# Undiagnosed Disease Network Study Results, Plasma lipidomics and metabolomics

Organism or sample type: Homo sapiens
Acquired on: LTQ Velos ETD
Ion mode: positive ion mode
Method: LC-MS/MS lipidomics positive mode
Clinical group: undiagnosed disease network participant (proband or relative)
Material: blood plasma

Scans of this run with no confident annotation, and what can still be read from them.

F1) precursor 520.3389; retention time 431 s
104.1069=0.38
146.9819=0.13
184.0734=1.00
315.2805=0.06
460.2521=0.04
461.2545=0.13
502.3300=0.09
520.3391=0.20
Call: Tentatively the lipid LPC 18:2 (C26H50NO7P, [M+H]+). Confidence 0.60.
Fragment ions: m/z 104.1069 C5H14NO+; m/z 184.0734 C5H15NO4P+; m/z 502.3300 C26H49NO6P+ loss of H2O; m/z 520.3391 C26H51NO7P+ (precursor)

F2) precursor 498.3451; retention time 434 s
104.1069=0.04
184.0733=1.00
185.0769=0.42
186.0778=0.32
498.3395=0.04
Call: Composition C24H51NO7P+; not identified further. Class: Glycerophospholipids. What was isolated is the M+2 isotope of that ion. Confidence 0.90.

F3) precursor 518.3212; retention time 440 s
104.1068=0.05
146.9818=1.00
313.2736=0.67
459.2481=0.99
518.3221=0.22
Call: Tentatively the lipid LPC 16:0 (C24H50NO7P, [M+Na]+). Confidence 0.64.
Fragment ions: m/z 104.1068 C5H14NO+; m/z 146.9818 C2H5NaO4P+; m/z 313.2736 C19H37O3+; m/z 459.2481 C21H41NaO7P+ loss of C3H9N; m/z 518.3221 C24H50NNaO7P+ (precursor)

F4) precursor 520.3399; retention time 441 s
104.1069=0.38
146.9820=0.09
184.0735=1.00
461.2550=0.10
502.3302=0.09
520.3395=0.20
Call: Tentatively the lipid LPC 18:2 (C26H50NO7P, [M+H]+). Confidence 0.60.
Fragment ions: m/z 104.1069 C5H14NO+; m/z 184.0735 C5H15NO4P+; m/z 502.3302 C26H49NO6P+ loss of H2O; m/z 520.3395 C26H51NO7P+ (precursor)

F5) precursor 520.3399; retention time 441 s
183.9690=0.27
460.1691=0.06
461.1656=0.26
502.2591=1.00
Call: Composition C26H51NO7P+; not identified further. This scan alone may not settle the call. Some main peaks are unassigned, so the spectrum may be mixed.

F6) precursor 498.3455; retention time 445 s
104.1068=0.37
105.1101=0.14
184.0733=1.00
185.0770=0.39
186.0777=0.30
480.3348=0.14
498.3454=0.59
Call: Best ion formula, uncertain: C24H51NO7P+. What was isolated is the M+2 isotope of that ion. Confidence 0.83.

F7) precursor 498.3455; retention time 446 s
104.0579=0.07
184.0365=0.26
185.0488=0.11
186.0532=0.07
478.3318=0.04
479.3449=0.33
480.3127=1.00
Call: Best ion formula, uncertain: C24H51NO7P+. What was isolated is the M+2 isotope of that ion.

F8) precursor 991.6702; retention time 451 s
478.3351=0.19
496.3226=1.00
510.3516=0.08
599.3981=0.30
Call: Composition C48H101N2O14P2+; not identified further. This scan alone may not settle the call. Confidence 0.96.

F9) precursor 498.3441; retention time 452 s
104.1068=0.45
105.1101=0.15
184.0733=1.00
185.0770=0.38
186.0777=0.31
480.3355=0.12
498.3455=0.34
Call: Best ion formula, uncertain: C24H51NO7P+. What was isolated is the M+2 isotope of that ion. Confidence 0.70.

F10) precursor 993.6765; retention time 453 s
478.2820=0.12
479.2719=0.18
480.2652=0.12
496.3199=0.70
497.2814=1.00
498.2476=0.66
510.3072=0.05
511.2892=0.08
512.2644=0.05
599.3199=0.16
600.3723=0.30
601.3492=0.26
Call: Best ion formula, uncertain: C48H101N2O14P2+. What was isolated is the M+2 isotope of that ion. Confidence 0.77.

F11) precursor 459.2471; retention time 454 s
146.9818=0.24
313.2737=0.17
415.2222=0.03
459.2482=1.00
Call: Tentatively C=COP(=O)(O)OCC(O)COC(=O)CCCCCCCCCCCCCCC or a related isomer (C21H41O7P, [M+Na]+). Class: Glycerophospholipids. Confidence 0.51.
Fragment ions: m/z 146.9818 C2H5NaO4P+; m/z 313.2737 C19H37O3+; m/z 415.2222 C19H37NaO6P+ loss of C2H4O; m/z 459.2482 C21H41NaO7P+ (precursor)
Candidates for C21H41O7P [M+Na]+, with the chance of each: C=COP(=O)(O)OCC(O)COC(=O)CCCCCCCCCCCCCCC, p=25%; CCCCCCCCCCCCCCCC(=O)OCC(O)COP1(=O)OCCO1 (in silico), p=10%; not listed, p=65%

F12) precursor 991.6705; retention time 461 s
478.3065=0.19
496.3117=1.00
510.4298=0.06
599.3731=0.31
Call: Composition C48H101N2O14P2+; not identified further. This scan alone may not settle the call. Confidence 0.96.

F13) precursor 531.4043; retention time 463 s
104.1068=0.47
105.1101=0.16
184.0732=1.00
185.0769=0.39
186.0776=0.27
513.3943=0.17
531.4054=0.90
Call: Neutral losses: H2O to 513.3943. Fragments with one fitting formula: 104.1068 C5H14NO+. Often a marker: 104.1068 (choline); isomers are possible. No formula scored well. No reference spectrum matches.

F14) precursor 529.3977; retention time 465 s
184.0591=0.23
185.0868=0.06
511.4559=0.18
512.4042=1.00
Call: Best ion formula, uncertain: C32H53N2O4+. Some main peaks are unassigned, so the spectrum may be mixed.

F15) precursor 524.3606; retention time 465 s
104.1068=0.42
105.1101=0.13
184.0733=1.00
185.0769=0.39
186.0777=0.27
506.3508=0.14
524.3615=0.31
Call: Composition C26H53NO7P+; not identified further. What was isolated is the M+2 isotope of that ion. Confidence 0.98.

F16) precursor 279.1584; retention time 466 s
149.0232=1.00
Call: Tentatively Dibutyl phthalate, CCCCOC(=O)c1ccccc1C(=O)OCCCC or a related isomer (C16H22O4, [M+H]+). Class: Benzene and substituted derivatives. Confidence 0.52.
Fragment ions: m/z 149.0232 C8H5O3+
Candidates for C16H22O4 [M+H]+, with the chance of each: Dibutyl phthalate, CCCCOC(=O)c1ccccc1C(=O)OCCCC, p=52%; Diisobutyl phthalate, CC(C)COC(=O)c1ccccc1C(=O)OCC(C)C, p=7%; MEHP, CCCCC(CC)COC(=O)c1ccccc1C(=O)O, p=5%; not listed, p=36%

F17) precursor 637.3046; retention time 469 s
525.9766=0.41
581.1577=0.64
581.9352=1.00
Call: Best ion formula, uncertain: C33H51O8P2+. This ion alone may not settle the call. Some main peaks are unassigned, so the spectrum may be mixed.

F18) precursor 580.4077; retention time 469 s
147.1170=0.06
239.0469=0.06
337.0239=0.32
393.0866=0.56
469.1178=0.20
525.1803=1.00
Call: Best ion formula, uncertain: C28H59N3O7P+. This scan alone may not settle the call. Some main peaks are unassigned, so the spectrum may be mixed.

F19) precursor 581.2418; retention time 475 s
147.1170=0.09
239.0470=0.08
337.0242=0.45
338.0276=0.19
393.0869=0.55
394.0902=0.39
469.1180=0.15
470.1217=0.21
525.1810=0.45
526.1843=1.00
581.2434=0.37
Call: Neutral losses: C4H8 to 525.1810. Fragments with one fitting formula: 147.1170 C11H15+. No formula scored well. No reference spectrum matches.

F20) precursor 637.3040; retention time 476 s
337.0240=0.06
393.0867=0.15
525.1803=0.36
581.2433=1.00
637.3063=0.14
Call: Best ion formula, uncertain: C33H51O8P2+. This ion alone may not settle the call. Confidence 0.66.
Fragment ions: m/z 337.0240 C11H15O8P2+; m/z 393.0867 C15H23O8P2+; m/z 525.1803 C25H35O8P2+; m/z 581.2433 C29H43O8P2+ loss of C4H8; m/z 637.3063 C33H51O8P2+ (precursor)

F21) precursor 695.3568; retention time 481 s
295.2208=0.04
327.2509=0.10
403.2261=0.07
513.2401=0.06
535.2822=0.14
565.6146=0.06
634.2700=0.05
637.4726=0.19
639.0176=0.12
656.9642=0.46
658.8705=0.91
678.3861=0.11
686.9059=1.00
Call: Best ion formula, uncertain: C35H57N2O8P2+. This ion alone may not settle the call. Some main peaks are unassigned, so the spectrum may be mixed.

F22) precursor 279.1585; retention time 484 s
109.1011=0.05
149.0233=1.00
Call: Tentatively Dibutyl phthalate, CCCCOC(=O)c1ccccc1C(=O)OCCCC or a related isomer (C16H22O4, [M+H]+). Class: Benzene and substituted derivatives. Confidence 0.52.
Fragment ions: m/z 109.1011 C8H13+; m/z 149.0233 C8H5O3+
Candidates for C16H22O4 [M+H]+, with the chance of each: Dibutyl phthalate, CCCCOC(=O)c1ccccc1C(=O)OCCCC, p=52%; Diisobutyl phthalate, CC(C)COC(=O)c1ccccc1C(=O)OCC(C)C, p=7%; MEHP, CCCCC(CC)COC(=O)c1ccccc1C(=O)O, p=5%; not listed, p=36%
